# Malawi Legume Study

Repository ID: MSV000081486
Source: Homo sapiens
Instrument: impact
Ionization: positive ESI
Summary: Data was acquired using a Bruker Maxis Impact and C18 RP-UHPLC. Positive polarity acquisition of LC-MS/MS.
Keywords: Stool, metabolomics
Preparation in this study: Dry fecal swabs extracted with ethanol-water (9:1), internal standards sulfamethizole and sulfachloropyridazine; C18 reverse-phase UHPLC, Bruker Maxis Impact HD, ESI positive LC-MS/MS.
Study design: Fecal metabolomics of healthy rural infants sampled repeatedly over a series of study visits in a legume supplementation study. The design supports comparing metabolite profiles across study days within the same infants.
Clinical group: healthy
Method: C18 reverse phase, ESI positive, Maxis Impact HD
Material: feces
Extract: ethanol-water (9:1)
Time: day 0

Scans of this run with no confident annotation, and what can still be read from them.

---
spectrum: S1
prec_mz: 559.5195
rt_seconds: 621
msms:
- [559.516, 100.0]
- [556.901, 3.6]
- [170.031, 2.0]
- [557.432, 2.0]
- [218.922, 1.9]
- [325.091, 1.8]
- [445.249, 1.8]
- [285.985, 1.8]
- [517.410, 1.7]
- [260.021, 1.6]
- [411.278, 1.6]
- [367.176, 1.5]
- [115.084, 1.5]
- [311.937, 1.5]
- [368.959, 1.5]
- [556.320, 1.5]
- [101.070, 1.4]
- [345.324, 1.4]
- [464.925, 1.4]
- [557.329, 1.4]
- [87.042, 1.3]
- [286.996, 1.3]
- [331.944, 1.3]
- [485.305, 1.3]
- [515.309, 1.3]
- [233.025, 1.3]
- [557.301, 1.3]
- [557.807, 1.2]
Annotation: Best ion formula, uncertain: C34H68N2NaO2+. Another ion of the same compound would help confirm this.

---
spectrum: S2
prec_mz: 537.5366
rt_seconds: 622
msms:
- [282.278, 100.0, "C18H36NO+"]
- [281.291, 22.4]
- [299.310, 20.3]
- [283.277, 17.0]
- [233.019, 16.1]
- [195.973, 12.1]
- [284.286, 10.0]
- [298.972, 8.6]
- [300.310, 8.6]
- [148.015, 8.2]
- [184.990, 8.2]
- [491.447, 7.7]
- [256.960, 7.2]
- [535.323, 7.0]
- [300.283, 6.8]
- [403.000, 6.8]
- [135.003, 6.5]
- [495.094, 6.1]
- [235.094, 5.8]
- [368.997, 5.8]
- [407.206, 5.8]
- [281.713, 5.6]
- [331.941, 5.6]
- [343.824, 5.6]
- [385.169, 5.6]
- [173.979, 5.4]
- [222.976, 5.4]
- [401.254, 5.4]
Annotation: Ion C34H69N2O2+, likely [M+H]+ of C34H68N2O2; structure open.
Possible structures for C34H68N2O2 [M+H]+ (probability): N-[2-(hexadecanoylamino)ethyl]hexadecanamide, CCCCCCCCCCCCCCCC(=O)NCCNC(=O)CCCCCCCCCCCCCCC: 39%; 2-hexyl-N-[2-(2-hexyldecanoylamino)ethyl]decanamide, CCCCCCCCC(CCCCCC)C(=O)NCCNC(=O)C(CCCCCC)CCCCCCCC: 4%; none of these: 57%

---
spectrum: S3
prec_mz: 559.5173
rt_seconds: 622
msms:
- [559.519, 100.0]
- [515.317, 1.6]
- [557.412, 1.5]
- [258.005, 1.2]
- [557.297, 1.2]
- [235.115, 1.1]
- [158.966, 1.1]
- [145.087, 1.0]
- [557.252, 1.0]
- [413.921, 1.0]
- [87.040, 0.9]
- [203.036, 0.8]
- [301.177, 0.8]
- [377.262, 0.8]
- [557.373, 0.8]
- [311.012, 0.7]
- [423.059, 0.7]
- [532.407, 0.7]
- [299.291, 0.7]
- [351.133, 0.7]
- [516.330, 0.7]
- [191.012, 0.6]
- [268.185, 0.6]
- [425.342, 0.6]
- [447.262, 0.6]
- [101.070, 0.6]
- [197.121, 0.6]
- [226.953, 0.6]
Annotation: Best ion formula, uncertain: C34H68N2NaO2+. Another ion of the same compound would help confirm this.

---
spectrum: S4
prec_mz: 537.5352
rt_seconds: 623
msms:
- [537.540, 100.0, "precursor"]
- [282.278, 84.5, "C18H36NO+"]
- [283.285, 27.6]
- [281.294, 22.6, "C18H37N2+"]
- [299.305, 20.3, "C18H39N2O+"]
- [190.013, 6.3]
- [191.018, 4.6]
- [300.305, 4.2]
- [216.923, 4.1]
- [535.314, 3.9]
- [494.248, 3.8]
- [147.015, 3.7]
- [137.072, 3.5]
- [467.276, 3.5]
- [535.064, 3.5]
- [85.103, 3.3]
- [268.965, 3.1]
- [439.252, 3.1]
- [447.295, 3.0]
- [535.253, 3.0]
- [535.302, 3.0]
- [216.871, 2.9]
- [282.794, 2.9]
- [348.950, 2.9]
- [363.142, 2.8]
- [229.141, 2.6]
- [282.240, 2.6]
- [331.908, 2.6]
Annotation: Tentatively N-[2-(hexadecanoylamino)ethyl]hexadecanamide, CCCCCCCCCCCCCCCC(=O)NCCNC(=O)CCCCCCCCCCCCCCC or a related isomer (C34H68N2O2, [M+H]+). This scan alone may not settle the call.
Possible structures for C34H68N2O2 [M+H]+ (probability): N-[2-(hexadecanoylamino)ethyl]hexadecanamide, CCCCCCCCCCCCCCCC(=O)NCCNC(=O)CCCCCCCCCCCCCCC: 59%; none of these: 41%

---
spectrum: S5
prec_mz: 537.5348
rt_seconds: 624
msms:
- [282.280, 100.0, "C18H36NO+"]
- [537.536, 73.0, "precursor"]
- [281.298, 25.4, "C18H37N2+"]
- [299.304, 23.4, "C18H39N2O+"]
- [283.283, 22.6]
- [300.307, 5.6]
- [310.315, 3.5]
- [283.315, 3.0]
- [322.377, 2.6]
- [357.058, 2.4]
- [533.235, 2.4]
- [233.021, 2.3]
- [437.746, 2.1]
- [301.313, 1.9]
- [263.141, 1.9]
- [283.223, 1.9]
- [284.289, 1.9]
- [211.043, 1.8]
- [120.951, 1.8]
- [148.011, 1.8]
- [240.978, 1.8]
- [123.117, 1.7]
- [235.935, 1.7]
- [263.958, 1.7]
- [282.202, 1.7]
- [192.899, 1.6]
- [264.271, 1.6]
- [279.158, 1.6]
Annotation: Tentatively N-[2-(hexadecanoylamino)ethyl]hexadecanamide, CCCCCCCCCCCCCCCC(=O)NCCNC(=O)CCCCCCCCCCCCCCC or a related isomer (C34H68N2O2, [M+H]+). This scan alone may not settle the call.
Possible structures for C34H68N2O2 [M+H]+ (probability): N-[2-(hexadecanoylamino)ethyl]hexadecanamide, CCCCCCCCCCCCCCCC(=O)NCCNC(=O)CCCCCCCCCCCCCCC: 68%; none of these: 32%

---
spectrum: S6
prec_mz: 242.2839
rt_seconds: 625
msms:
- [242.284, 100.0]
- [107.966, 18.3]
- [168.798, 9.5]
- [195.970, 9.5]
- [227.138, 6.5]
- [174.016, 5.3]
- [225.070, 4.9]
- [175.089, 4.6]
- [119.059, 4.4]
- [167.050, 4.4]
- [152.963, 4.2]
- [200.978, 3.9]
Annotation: Best ion formula, uncertain: C16H36N+.

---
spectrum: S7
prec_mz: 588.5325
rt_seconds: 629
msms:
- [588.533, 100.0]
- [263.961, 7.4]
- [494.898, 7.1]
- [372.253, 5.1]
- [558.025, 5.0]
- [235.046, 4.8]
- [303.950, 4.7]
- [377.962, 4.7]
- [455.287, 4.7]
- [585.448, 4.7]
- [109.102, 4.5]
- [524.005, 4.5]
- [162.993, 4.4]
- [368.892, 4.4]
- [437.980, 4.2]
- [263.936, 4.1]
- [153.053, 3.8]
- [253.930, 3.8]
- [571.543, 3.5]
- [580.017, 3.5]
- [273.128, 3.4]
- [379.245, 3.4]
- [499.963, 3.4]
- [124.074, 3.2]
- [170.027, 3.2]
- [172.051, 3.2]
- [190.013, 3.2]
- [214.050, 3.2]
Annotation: Best ion formula, uncertain: C38H70NO3+. This scan alone may not settle the call.

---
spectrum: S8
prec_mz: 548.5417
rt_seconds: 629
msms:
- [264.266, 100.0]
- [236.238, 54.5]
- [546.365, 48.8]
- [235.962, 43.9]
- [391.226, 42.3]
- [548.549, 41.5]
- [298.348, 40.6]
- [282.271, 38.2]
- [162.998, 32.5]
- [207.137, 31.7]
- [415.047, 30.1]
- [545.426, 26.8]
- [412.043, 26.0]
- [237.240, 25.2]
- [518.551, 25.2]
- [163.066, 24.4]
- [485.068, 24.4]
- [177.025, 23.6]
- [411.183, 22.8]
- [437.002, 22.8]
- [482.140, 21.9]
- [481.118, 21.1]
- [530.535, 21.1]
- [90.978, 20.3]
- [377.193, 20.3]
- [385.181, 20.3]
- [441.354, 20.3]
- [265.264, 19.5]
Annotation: Best ion formula, uncertain: C36H70NO2+. Much of the strong signal is not assigned to this ion.

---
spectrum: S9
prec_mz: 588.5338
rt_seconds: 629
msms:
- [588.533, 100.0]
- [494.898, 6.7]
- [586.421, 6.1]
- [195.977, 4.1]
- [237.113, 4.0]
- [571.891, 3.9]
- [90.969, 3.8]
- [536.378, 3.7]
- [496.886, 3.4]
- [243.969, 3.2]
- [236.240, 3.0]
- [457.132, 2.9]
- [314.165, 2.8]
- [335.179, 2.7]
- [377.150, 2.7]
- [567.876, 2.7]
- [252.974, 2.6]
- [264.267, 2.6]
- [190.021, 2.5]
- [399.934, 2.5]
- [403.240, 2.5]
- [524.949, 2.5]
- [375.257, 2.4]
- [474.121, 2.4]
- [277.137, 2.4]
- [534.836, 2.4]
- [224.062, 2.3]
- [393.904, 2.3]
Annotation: Best ion formula, uncertain: C38H70NO3+. This scan alone may not settle the call.

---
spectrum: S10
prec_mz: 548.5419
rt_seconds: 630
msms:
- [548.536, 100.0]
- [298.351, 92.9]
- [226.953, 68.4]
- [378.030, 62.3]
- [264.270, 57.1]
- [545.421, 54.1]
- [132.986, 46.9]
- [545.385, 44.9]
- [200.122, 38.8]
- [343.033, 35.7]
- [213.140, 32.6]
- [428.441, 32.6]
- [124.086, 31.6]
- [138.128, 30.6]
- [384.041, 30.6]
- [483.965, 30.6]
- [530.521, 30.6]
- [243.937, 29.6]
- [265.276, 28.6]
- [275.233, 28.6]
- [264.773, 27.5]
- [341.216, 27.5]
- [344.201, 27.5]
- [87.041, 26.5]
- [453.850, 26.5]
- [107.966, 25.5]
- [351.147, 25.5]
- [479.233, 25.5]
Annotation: Composition C36H70NO2+; not identified further. This scan alone may not settle the call. Much of the strong signal is not assigned to this ion.
